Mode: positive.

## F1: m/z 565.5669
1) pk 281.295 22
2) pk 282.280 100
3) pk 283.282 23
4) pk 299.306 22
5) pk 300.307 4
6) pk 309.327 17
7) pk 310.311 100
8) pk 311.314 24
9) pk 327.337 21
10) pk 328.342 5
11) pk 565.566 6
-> Likely N-[2-(hexadecanoylamino)ethyl]octadecanamide, CCCCCCCCCCCCCCCCCC(=O)NCCNC(=O)CCCCCCCCCCCCCCC or a close isomer (C36H72N2O2, [M+H]+). Confidence 0.73. Elutes at 10.4 min.
Ranked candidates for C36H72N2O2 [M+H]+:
- 0.73 N-[2-(hexadecanoylamino)ethyl]octadecanamide, CCCCCCCCCCCCCCCCCC(=O)NCCNC(=O)CCCCCCCCCCCCCCC
- 0.27 other
Peak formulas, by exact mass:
- 565.566 = C36H73N2O2+ (precursor)
- 327.337 = C20H43N2O+
- 310.311 = C20H40NO+
- 309.327 = C20H41N2+
- 299.306 = C18H39N2O+
- 282.280 = C18H36NO+
- 281.295 = C18H37N2+

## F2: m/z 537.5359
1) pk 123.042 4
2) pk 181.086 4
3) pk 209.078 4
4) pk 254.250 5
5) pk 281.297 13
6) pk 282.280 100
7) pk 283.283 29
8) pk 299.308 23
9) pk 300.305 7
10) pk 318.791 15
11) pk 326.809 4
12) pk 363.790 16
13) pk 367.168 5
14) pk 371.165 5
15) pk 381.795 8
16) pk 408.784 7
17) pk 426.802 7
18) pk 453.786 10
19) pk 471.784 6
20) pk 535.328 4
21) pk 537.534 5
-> [M+H]+ of C34H68N2O2; a weak lead is N-[2-(hexadecanoylamino)ethyl]hexadecanamide, CCCCCCCCCCCCCCCC(=O)NCCNC(=O)CCCCCCCCCCCCCCC or something close to it. Class: Fatty Acyls. Confidence 0.64. Elutes at 10.4 min.
Ranked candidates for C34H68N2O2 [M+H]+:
- 0.64 N-[2-(hexadecanoylamino)ethyl]hexadecanamide, CCCCCCCCCCCCCCCC(=O)NCCNC(=O)CCCCCCCCCCCCCCC
- 0.36 other
Peak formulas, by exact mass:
- 537.534 = C34H69N2O2+ (precursor)
- 282.280 = C18H36NO+
- 281.297 = C18H37N2+

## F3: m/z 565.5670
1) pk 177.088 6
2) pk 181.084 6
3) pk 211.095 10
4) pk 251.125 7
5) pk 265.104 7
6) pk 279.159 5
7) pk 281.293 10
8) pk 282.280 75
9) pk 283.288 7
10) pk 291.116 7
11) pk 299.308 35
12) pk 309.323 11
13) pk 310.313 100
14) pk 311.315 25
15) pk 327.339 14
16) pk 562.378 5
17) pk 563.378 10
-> Ion formula C36H73N2O2+; adduct and structure open. This scan alone may not settle the call. Elutes at 10.9 min.

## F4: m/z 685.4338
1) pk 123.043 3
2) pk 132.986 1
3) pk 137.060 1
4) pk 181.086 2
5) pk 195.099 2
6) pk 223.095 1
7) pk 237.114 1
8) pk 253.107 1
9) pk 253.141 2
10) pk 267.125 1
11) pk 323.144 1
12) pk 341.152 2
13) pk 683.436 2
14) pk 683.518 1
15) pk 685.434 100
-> Tentative composition C42H63NaO4P+. This scan alone may not settle the call. Elutes at 11.4 min.

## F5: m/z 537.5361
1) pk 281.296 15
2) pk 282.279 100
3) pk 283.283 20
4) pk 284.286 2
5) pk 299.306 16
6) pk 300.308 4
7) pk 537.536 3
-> [M+H]+ of C34H68N2O2; a weak lead is N-[2-(hexadecanoylamino)ethyl]hexadecanamide, CCCCCCCCCCCCCCCC(=O)NCCNC(=O)CCCCCCCCCCCCCCC or something close to it. Confidence 0.68. Elutes at 11.7 min.
Ranked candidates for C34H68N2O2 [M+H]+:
- 0.68 N-[2-(hexadecanoylamino)ethyl]hexadecanamide, CCCCCCCCCCCCCCCC(=O)NCCNC(=O)CCCCCCCCCCCCCCC
- 0.32 other
Peak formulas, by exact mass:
- 537.536 = C34H69N2O2+ (precursor)
- 299.306 = C18H39N2O+
- 282.279 = C18H36NO+
- 281.296 = C18H37N2+

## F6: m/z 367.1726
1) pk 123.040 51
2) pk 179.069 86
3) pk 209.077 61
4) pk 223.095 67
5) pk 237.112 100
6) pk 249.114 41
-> Likely formula C17H28O7 ([M+Na]+, ion C17H28NaO7+). This scan alone may not settle the call. Confidence 0.77. Elutes at 11.8 min.
Peak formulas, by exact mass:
- 237.112 = C13H17O4+
- 223.095 = C10H16NaO4+
- 179.069 = C8H12NaO3+

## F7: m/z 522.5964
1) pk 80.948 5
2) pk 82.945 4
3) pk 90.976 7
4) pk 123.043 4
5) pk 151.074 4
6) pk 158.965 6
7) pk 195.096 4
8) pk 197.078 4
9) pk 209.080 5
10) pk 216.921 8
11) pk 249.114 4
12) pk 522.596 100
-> Tentative composition C36H76N+. Elutes at 12.1 min.

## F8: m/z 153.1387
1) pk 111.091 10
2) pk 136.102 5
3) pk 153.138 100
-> Ion formula C9H17N2+; adduct and structure open. This scan alone may not settle the call. Confidence 0.97. Elutes at 12.1 min.
Peak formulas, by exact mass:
- 153.138 = C9H17N2+ (precursor)
- 111.091 = C6H11N2+

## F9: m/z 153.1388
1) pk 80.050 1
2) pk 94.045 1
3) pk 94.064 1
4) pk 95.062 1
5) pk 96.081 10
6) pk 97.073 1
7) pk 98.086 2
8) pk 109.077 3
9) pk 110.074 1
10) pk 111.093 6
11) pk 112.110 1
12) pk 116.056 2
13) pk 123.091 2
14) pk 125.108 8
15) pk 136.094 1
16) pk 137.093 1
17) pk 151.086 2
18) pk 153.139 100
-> Ion formula C9H17N2+; adduct and structure open. Class: Azepanes. This scan alone may not settle the call. Confidence 0.98. Elutes at 12.2 min.
Peak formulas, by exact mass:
- 153.139 = C9H17N2+ (precursor)
- 125.108 = C7H13N2+
- 123.091 = C7H11N2+
- 109.077 = C6H9N2+
- 96.081 = C6H10N+
- 80.050 = C5H6N+

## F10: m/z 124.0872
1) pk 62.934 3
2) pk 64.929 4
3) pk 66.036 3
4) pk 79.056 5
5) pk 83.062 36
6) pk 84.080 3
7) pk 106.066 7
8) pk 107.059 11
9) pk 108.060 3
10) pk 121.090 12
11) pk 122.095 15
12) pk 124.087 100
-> Ion formula C6H10N3+; adduct and structure open. This scan alone may not settle the call. Elutes at 12.2 min.

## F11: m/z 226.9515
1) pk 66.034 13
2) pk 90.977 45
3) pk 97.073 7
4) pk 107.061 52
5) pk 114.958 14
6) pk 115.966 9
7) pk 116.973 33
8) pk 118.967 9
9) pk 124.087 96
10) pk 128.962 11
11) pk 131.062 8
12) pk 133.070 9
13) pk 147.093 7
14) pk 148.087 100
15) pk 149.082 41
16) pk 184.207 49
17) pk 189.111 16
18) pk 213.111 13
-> Reads as inorganic or metal-containing ion. This scan alone may not settle the call. Confidence 0.78. Elutes at 12.2 min.

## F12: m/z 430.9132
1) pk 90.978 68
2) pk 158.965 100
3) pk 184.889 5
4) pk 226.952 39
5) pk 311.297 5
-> Reads as inorganic or metal-containing ion. Confidence 0.80. Elutes at 12.2 min.

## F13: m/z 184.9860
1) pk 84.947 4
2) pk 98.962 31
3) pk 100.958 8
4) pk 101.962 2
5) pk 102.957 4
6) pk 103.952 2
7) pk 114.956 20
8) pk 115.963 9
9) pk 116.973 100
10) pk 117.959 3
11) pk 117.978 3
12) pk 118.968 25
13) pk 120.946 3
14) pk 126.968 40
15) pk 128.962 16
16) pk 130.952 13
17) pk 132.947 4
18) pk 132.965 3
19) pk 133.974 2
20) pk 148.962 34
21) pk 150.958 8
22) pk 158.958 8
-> Reads as inorganic or metal-containing ion. Confidence 0.80. Elutes at 12.3 min.

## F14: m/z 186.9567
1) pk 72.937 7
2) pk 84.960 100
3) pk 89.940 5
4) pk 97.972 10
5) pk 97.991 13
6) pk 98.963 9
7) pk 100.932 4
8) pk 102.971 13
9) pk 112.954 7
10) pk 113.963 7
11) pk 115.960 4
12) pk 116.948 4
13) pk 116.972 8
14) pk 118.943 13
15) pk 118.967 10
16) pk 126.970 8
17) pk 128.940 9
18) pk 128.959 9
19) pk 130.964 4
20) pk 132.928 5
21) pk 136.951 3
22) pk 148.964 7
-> Reads as inorganic or metal-containing ion. Confidence 0.80. Elutes at 12.5 min.

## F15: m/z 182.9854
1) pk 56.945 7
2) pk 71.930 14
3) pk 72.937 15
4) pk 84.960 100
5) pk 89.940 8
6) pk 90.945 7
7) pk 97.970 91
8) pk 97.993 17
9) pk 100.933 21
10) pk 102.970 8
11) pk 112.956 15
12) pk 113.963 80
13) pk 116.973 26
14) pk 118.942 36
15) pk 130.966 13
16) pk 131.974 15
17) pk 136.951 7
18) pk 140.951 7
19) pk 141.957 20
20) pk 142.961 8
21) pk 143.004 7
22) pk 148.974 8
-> Reads as inorganic or metal-containing ion. Confidence 0.80. Elutes at 12.5 min.

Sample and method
Source: Acinonyx jubatus
Instrument: maXis
Method: C18 positive ESI maXis
Time: Pre-transition
Treatment: diet change to new meat diet
Health: healthy
Material: feces
Project: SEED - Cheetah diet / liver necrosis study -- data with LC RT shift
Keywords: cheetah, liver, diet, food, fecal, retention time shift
